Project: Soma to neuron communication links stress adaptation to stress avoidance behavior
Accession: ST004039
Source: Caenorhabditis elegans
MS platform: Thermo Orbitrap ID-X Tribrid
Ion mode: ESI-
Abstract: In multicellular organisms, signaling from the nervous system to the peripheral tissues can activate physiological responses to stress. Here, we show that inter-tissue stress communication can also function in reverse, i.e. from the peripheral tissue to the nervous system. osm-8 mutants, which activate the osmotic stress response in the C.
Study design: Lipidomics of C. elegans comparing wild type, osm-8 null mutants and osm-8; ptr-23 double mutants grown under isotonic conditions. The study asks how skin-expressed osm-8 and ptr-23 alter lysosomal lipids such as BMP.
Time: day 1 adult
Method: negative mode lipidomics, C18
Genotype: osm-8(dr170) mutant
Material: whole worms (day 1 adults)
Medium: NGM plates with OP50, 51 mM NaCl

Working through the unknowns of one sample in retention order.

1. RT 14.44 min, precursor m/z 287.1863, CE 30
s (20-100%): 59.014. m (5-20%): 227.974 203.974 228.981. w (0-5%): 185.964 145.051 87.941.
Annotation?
Best ion formula, uncertain: C15H27O5-. Another ion of the same compound would help confirm this. Estimated probability 0.73. The spectrum may be mixed.
Peaks:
59.014 C2H3O2-

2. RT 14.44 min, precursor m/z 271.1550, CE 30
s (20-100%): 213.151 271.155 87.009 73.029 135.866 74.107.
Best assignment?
Best ion formula, uncertain: C14H23O5-. The spectrum may be mixed.

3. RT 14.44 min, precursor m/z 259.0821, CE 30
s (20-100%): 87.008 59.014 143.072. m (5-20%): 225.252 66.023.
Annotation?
Likely formula C11H16O7 ([M-H]-, ion C11H15O7-). Estimated probability 0.72. The spectrum may be mixed.
Peaks:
143.072 C7H11O3-
87.008 C3H3O3-
59.014 C2H3O2-
Structure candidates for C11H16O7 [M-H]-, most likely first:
CC(=O)C1(O)OC(C)C(O)(C(C)=O)C1(O)C(C)=O: 18%
CC(=O)OC1C(C)OC(O)(C(C)=O)C1(O)C(C)=O: 15%
CC(=O)OC1C(C)OC(O)(C(C)=O)C1OC(C)=O: 6%
other: 61%

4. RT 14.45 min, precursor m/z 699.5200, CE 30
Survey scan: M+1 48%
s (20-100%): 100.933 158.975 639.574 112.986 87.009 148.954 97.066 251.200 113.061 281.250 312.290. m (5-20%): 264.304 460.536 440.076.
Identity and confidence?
Likely inorganic or metal-containing ion. Estimated probability 0.80.

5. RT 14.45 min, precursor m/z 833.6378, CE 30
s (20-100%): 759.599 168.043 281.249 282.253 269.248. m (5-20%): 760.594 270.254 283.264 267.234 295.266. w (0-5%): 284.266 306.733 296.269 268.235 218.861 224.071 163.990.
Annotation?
Best ion formula, uncertain: C45H90N2O9P-. The spectrum may be mixed.

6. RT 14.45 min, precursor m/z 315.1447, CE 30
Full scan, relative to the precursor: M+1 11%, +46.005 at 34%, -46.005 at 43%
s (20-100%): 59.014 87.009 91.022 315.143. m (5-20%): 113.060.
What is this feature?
Composition C15H23O7-; not identified further. A better scan would help confirm this. Estimated probability 0.93.
Peaks:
315.143 C15H23O7- precursor
113.060 C6H9O2-
87.009 C3H3O3-
59.014 C2H3O2-

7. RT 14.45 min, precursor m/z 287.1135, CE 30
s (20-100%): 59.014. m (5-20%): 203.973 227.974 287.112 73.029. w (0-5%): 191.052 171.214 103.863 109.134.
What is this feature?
Best ion formula, uncertain: C13H19O7-. Estimated probability 0.56. The spectrum may be mixed.
Peaks:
287.112 C13H19O7- precursor
73.029 C3H5O2-
59.014 C2H3O2-

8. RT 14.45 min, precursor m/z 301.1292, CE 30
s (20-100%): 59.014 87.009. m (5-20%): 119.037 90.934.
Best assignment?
Best ion formula, uncertain: C14H21O7-. Estimated probability 0.82. The spectrum may be mixed.
Peaks:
87.009 C3H3O3-
59.014 C2H3O2-

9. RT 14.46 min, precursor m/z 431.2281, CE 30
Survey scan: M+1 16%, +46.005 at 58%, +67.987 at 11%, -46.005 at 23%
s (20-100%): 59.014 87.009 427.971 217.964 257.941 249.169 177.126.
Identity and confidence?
Composition C21H35O9-; not identified further. A better scan would help confirm this. Estimated probability 0.98.
Peaks:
87.009 C3H3O3-
59.014 C2H3O2-

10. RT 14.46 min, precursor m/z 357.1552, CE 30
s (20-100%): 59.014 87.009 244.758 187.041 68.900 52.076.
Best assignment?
Best ion formula, uncertain: C17H25O8-. Estimated probability 0.59. The spectrum may be mixed.
Peaks:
87.009 C3H3O3-
59.014 C2H3O2-

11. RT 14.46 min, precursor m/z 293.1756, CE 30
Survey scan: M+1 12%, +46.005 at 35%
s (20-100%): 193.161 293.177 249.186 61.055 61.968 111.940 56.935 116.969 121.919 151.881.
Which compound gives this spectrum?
Best ion formula, uncertain: C17H25O4-. Much of the strong signal is not assigned to this ion.

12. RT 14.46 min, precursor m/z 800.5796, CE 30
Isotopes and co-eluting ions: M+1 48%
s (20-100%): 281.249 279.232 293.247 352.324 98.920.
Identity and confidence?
Best ion formula, uncertain: C44H83NO9P-. Likely class: Glycerophospholipids. Estimated probability 0.85.
Peaks:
281.249 C18H33O2-
279.232 C18H31O2-
Structure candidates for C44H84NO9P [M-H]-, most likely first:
CCCCCCC=CCCCCCCCCCC(=O)OC(COC(=O)CCCCCCCCCCCCCC)COP(=O)(O)OCCNC(=O)CCCCC: 4%
CCCCCCCCCCCC=CCCCCC(=O)OC(COC(=O)CC)COP(=O)(O)OCCNC(=O)CCCCCCCCCCCCCCCCC: 4%
CCCCCCC=CCCCCCCCCCC(=O)OC(COC(=O)CCCCCCCCCCCC)COP(=O)(O)OCCNC(=O)CCCCCCC: 3%
CCCCCCCCC=CCCCCCCCC(=O)OC(COC(=O)CCCCCCCCCCCCCC)COP(=O)(O)OCCNC(=O)CCCCC: 3%
CCCCCCCCC=CCCCCCCCC(=O)OC(COC(=O)CCCCCCCCCCCC)COP(=O)(O)OCCNC(=O)CCCCCCC: 3%
other: 83%

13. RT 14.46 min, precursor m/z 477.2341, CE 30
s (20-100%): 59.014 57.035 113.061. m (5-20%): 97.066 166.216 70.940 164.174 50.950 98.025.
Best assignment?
Best ion formula, uncertain: C22H37O11-. Estimated probability 0.68. The spectrum may be mixed.
Peaks:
113.061 C6H9O2-
97.066 C6H9O-
59.014 C2H3O2-
57.035 C3H5O-

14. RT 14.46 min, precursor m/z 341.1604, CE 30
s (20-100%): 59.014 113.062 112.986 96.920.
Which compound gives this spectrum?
Best ion formula, uncertain: C17H25O7-. Estimated probability 0.85. The spectrum may be mixed.
Peaks:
113.062 C6H9O2-
59.014 C2H3O2-

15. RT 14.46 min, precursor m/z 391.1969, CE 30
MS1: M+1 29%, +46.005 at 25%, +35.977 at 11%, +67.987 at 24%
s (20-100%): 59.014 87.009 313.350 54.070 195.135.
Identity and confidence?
Best ion formula, uncertain: C18H31O9-. Estimated probability 0.78.
Peaks:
87.009 C3H3O3-
59.014 C2H3O2-

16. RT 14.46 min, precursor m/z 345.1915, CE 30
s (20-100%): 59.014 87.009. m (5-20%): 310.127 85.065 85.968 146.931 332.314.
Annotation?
Best ion formula, uncertain: C17H29O7-. Estimated probability 0.65. The spectrum may be mixed.
Peaks:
87.009 C3H3O3-
85.065 C5H9O-
59.014 C2H3O2-

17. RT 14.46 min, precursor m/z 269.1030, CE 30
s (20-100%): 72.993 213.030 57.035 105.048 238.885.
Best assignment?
Best ion formula, uncertain: C13H17O6-. The spectrum may be mixed.

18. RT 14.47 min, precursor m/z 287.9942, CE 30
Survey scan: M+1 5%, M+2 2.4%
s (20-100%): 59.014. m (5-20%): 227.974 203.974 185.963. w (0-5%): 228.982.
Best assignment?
Precursor loses C2H4O2 to 227.974. Candidate ion formulas, none certain: C8H8N3O5P2- 0.68; C6H11NO8PS- 0.24. Top candidate: [M-H]- of C8H9N3O5P2. If C8H8N3O5P2-: peaks explained: 227.974 C6H4N3O3P2-, 203.974 C4H4N3O3P2-, 59.014 C2H3O2-.

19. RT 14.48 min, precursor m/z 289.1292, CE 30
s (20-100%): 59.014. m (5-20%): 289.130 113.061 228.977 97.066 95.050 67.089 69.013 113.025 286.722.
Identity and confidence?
Best ion formula, uncertain: C13H21O7-. Estimated probability 0.80. The spectrum may be mixed.
Peaks:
289.130 C13H21O7- precursor
113.061 C6H9O2-
113.025 C5H5O3-
97.066 C6H9O-
95.050 C6H7O-
59.014 C2H3O2-

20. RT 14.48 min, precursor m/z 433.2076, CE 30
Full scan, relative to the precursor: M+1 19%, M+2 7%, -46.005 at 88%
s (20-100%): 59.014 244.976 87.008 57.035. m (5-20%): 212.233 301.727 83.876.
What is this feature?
Best ion formula, uncertain: C20H33O10-. A better scan would help confirm this. Estimated probability 0.88.
Peaks:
87.008 C3H3O3-
59.014 C2H3O2-
57.035 C3H5O-

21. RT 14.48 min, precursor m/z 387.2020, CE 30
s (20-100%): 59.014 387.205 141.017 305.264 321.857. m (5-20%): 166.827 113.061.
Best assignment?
Best ion formula, uncertain: C19H31O8-. Estimated probability 0.67. The spectrum may be mixed.
Peaks:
387.205 C19H31O8- precursor
113.061 C6H9O2-
59.014 C2H3O2-

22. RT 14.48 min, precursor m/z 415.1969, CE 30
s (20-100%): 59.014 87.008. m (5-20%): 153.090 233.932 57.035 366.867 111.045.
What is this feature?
Composition C20H31O9-; not identified further. A better scan would help confirm this. Estimated probability 0.94. The spectrum may be mixed.
Peaks:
111.045 C6H7O2-
87.008 C3H3O3-
59.014 C2H3O2-
57.035 C3H5O-

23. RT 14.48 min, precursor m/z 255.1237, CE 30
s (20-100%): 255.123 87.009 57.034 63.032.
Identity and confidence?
Best ion formula, uncertain: C13H19O5-. Estimated probability 0.61. The spectrum may be mixed.
Peaks:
255.123 C13H19O5- precursor
87.009 C3H3O3-
57.034 C3H5O-

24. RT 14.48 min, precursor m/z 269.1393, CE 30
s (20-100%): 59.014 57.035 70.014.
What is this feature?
Best ion formula, uncertain: C14H21O5-. Estimated probability 0.90. The spectrum may be mixed.
Peaks:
59.014 C2H3O2-
57.035 C3H5O-

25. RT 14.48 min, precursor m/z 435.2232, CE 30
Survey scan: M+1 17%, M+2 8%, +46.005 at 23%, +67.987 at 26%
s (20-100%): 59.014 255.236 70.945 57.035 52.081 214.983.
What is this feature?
Best ion formula, uncertain: C20H35O10-. A better scan would help confirm this. Estimated probability 0.88.
Peaks:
59.014 C2H3O2-
57.035 C3H5O-
